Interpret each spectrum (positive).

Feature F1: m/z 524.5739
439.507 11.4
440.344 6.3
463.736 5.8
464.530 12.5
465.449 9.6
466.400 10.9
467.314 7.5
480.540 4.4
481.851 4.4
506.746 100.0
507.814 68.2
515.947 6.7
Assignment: Ion formula probably C35H74NO+. A better scan would help confirm this. tR 5233 s.

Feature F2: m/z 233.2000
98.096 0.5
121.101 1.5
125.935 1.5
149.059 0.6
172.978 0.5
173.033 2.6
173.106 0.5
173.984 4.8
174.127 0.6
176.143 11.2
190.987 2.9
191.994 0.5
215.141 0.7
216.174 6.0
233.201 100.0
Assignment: Losses from the precursor: NH3 to 216.174. Low-mass fragments fit 174.127 C12H16N+, 121.101 C9H13+. No confident formula. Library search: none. tR 5303 s.

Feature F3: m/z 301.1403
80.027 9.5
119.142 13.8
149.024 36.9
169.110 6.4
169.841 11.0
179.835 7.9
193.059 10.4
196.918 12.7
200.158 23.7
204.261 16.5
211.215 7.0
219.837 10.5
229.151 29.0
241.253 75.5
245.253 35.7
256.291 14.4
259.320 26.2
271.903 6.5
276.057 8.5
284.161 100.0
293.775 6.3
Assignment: Ion formula probably C16H22NaO4+. tR 5043 s.

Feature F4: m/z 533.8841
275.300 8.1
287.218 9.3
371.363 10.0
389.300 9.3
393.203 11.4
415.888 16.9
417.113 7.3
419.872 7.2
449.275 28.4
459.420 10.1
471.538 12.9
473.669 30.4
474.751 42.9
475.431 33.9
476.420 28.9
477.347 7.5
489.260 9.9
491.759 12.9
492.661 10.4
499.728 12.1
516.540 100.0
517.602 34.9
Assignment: Likely inorganic or metal-containing ion. A better scan would help confirm this. (p = 0.78). tR 5371 s.

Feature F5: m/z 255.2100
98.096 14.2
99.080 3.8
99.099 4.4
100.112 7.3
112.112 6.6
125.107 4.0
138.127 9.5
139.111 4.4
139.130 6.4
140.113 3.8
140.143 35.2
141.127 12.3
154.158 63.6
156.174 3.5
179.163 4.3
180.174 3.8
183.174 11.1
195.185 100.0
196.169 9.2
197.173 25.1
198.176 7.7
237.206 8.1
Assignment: No confident formula. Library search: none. tR 5203 s.

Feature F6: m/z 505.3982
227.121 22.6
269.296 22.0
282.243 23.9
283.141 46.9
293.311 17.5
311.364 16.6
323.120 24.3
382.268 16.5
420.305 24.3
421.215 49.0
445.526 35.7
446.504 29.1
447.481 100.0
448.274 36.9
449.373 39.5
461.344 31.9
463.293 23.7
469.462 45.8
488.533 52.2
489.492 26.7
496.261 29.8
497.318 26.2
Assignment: Ion formula probably C30H53N2O4+. A better scan would help confirm this. tR 5149 s.

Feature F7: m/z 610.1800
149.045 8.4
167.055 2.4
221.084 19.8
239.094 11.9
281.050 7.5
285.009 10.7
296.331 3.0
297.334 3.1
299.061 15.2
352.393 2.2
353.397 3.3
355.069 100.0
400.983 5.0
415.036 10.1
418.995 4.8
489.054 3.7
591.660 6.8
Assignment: Likely siloxane background ion. (p = 0.95). tR 5267 s.

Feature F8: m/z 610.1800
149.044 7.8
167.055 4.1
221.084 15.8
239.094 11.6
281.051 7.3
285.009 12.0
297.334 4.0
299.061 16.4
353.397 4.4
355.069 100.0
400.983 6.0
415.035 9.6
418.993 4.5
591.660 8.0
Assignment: Likely siloxane background ion. (p = 0.95). tR 5005 s.

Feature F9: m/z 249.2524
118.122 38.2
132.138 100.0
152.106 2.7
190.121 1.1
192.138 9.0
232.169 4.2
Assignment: Low-mass fragments fit 132.138 C7H18NO+, 118.122 C6H16NO+. No confident formula. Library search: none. tR 5101 s.

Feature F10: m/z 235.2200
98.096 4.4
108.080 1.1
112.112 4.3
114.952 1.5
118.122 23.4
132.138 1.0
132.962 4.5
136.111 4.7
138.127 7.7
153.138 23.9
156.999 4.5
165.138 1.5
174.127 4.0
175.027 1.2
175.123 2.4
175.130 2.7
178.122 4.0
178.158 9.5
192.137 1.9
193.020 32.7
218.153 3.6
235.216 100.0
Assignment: No confident formula. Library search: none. tR 5393 s.

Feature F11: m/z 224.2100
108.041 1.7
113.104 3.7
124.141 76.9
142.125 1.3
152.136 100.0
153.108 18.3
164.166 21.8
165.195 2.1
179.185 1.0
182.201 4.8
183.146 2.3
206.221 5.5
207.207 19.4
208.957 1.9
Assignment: Ion formula C13H26N3+; adduct and structure open. A better scan would help confirm this. Much of the strong signal is not assigned to this ion. tR 4998 s.

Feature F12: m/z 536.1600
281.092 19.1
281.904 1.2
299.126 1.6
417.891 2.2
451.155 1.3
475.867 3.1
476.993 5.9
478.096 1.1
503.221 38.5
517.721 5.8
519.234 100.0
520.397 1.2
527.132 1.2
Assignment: Likely siloxane background ion. A better scan would help confirm this. (p = 0.93). tR 5391 s.

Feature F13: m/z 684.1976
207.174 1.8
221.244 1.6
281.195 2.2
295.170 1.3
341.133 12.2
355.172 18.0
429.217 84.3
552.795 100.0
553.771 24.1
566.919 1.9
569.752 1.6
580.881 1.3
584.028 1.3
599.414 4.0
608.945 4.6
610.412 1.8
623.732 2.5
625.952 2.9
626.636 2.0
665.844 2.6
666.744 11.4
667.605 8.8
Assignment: Likely siloxane background ion. A better scan would help confirm this. (p = 0.93). tR 5272 s.

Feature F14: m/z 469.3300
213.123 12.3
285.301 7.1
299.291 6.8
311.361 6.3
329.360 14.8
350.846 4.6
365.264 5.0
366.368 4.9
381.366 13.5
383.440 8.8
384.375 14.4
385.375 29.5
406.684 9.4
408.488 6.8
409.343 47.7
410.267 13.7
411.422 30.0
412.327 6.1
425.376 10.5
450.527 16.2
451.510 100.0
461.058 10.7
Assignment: Ion formula probably C30H45O4+. tR 5154 s.

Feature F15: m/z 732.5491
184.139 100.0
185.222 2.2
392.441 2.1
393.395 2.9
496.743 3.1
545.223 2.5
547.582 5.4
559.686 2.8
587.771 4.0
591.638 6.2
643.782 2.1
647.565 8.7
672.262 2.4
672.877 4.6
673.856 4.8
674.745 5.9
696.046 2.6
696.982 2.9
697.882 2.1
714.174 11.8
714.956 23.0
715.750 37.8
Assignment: Ion formula probably C40H79NO8P+. A better scan would help confirm this. tR 5218 s.

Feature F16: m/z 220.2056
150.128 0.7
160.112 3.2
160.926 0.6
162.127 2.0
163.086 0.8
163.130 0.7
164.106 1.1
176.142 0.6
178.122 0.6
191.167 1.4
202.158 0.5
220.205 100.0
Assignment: Ion formula probably C15H26N+. tR 5285 s.

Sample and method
Organism: Homo sapiens
Acquired on: LTQ Orbitrap Velos
Time: 12 h
Material: primary human airway epithelial cells
Method: lipidomics LC-MS/MS positive mode, HSS T3 column, LTQ Orbitrap Velos
Treatment: icMERS-CoV infection
Dataset: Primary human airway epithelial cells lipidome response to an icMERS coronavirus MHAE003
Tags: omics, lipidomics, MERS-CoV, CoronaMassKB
